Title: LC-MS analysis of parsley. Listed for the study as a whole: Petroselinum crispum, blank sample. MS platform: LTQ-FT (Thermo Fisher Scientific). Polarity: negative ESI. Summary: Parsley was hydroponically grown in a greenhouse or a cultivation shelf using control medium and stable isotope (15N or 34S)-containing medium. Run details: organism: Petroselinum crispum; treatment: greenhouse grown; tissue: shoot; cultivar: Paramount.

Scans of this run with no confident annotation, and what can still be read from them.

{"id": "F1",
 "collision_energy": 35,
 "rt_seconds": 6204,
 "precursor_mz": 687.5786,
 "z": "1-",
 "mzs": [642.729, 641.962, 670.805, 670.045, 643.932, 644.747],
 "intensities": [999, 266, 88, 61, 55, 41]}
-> Likely inorganic or metal-containing ion. (p = 0.65)

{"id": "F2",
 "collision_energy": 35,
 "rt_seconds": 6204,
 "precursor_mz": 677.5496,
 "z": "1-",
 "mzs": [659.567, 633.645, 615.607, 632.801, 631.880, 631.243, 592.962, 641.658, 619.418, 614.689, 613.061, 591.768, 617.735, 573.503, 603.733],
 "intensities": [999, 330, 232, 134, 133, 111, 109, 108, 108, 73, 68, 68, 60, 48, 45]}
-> Likely inorganic or metal-containing ion. (p = 0.65)

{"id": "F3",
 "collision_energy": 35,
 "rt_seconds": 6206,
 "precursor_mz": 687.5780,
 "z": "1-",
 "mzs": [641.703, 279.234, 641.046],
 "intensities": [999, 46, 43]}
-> Likely inorganic or metal-containing ion. This scan alone may not settle the call. (p = 0.78)

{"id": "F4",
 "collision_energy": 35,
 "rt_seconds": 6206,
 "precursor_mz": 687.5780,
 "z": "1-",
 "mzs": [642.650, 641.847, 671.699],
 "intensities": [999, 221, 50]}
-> Likely inorganic or metal-containing ion. This scan alone may not settle the call. (p = 0.78)

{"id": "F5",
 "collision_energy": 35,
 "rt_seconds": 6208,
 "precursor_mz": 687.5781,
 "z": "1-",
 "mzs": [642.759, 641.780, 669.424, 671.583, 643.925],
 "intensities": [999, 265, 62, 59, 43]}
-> Likely inorganic or metal-containing ion. This scan alone may not settle the call. (p = 0.78)

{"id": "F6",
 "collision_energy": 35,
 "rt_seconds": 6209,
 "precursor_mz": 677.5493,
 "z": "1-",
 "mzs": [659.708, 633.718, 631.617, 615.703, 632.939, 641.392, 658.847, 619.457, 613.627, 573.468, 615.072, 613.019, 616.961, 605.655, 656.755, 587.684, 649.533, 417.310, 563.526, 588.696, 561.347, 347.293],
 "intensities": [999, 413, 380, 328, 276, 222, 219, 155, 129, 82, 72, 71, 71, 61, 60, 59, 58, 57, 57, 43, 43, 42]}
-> Likely inorganic or metal-containing ion. (p = 0.65)

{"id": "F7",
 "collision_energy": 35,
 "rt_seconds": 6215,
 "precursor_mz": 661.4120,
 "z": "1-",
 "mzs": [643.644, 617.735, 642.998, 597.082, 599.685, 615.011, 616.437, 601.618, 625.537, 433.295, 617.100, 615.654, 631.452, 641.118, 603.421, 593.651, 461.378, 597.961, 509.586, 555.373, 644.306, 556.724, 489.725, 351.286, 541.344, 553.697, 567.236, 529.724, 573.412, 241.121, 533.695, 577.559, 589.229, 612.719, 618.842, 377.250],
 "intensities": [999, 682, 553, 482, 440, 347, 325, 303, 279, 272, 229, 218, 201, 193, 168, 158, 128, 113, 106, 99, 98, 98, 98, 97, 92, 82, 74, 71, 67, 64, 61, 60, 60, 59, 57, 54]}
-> Ion formula probably C41H57O7-. This scan alone may not settle the call. Much of the strong signal is not assigned to this ion.

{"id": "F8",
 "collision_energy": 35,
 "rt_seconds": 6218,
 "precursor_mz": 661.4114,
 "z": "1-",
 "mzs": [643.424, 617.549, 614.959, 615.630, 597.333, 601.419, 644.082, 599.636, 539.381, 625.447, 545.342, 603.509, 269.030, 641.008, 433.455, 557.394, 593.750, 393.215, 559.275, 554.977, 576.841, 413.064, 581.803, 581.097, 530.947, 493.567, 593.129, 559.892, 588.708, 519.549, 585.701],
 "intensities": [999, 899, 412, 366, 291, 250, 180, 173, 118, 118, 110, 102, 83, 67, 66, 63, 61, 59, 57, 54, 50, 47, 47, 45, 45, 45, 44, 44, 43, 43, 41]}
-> Ion formula probably C41H57O7-. This scan alone may not settle the call. Much of the strong signal is not assigned to this ion.

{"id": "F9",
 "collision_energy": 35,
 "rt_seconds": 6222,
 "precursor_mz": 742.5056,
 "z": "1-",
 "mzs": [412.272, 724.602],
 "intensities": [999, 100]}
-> Ranked ion formulas (unconfirmed): C47H68NO6- (score 0.34, explains 59%).

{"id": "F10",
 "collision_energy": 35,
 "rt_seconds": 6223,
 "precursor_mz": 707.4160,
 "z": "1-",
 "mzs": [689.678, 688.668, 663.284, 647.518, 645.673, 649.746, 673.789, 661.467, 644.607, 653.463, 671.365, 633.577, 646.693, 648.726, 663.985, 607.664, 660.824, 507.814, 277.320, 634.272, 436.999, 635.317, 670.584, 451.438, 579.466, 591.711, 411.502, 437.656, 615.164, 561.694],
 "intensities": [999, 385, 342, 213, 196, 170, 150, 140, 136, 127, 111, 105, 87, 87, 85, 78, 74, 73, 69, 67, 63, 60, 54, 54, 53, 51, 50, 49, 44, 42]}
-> Ion formula probably C42H59O9-. Another ion of the same compound would help confirm this. Much of the strong signal is not assigned to this ion.

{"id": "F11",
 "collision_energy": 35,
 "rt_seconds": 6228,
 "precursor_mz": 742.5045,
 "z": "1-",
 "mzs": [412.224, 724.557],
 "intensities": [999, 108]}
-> Ranked ion formulas (unconfirmed): C40H73NO9P- (score 0.13, explains 65%).

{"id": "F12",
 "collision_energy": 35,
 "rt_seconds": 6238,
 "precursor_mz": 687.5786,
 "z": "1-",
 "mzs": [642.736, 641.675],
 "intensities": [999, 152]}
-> Likely inorganic or metal-containing ion. (p = 0.65)

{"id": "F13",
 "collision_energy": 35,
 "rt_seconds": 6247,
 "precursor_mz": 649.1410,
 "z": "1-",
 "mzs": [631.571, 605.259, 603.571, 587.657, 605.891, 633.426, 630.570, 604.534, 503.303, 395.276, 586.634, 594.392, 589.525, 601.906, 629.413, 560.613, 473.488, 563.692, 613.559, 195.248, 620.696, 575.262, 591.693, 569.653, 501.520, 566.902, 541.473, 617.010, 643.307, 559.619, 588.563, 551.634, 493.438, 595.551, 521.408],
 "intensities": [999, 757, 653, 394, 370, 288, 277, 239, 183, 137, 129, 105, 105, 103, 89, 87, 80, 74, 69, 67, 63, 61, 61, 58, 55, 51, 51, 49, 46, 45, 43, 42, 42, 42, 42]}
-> Likely inorganic or metal-containing ion. (p = 0.65)

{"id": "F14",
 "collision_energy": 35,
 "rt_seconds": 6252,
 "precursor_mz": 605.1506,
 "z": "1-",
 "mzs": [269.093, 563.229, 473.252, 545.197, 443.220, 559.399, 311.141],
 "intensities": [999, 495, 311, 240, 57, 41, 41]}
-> Ion formula C28H29O15-; adduct and structure open. This scan alone may not settle the call. Much of the strong signal is not assigned to this ion.

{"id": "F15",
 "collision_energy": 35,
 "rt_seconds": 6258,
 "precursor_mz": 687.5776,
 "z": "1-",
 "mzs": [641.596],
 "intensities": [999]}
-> Likely inorganic or metal-containing ion. This scan alone may not settle the call. (p = 0.78)

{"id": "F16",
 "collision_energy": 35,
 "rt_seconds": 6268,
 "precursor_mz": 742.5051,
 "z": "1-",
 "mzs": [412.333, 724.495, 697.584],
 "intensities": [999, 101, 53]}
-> Neutral losses: H2O to 724.495. Ranked ion formulas (unconfirmed): C47H68NO6- (score 0.66, explains 67%). If right, neutral C47H69NO6, [M-H]-.
